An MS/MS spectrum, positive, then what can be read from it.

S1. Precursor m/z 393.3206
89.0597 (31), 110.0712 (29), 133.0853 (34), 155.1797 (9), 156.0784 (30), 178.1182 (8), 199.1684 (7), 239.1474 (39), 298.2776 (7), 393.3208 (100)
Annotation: Ion C21H45O6+, likely [M+H]+ of C21H44O6; structure open. Class: Organooxygen compounds. RT 5.7 min.
Ranked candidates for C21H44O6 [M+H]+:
- 2-[2-[2-[2-(2-undecoxyethoxy)ethoxy]ethoxy]ethoxy]ethanol, CCCCCCCCCCCOCCOCCOCCOCCOCCO: 0.37
- CCCCCCC(C)CCCOCCOCCOCCOCCOCCO: 0.04
- not listed: 0.59

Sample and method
Species: Homo sapiens
Mass spectrometer: maXis
Preparation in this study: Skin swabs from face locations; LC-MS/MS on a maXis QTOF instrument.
Time: day 14, 88 hours after use
Treatment: Colgate facial cleanser
Material: facial skin swab
Dataset: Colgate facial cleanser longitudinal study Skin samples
Tags: Facial cleanser, skin, temporal
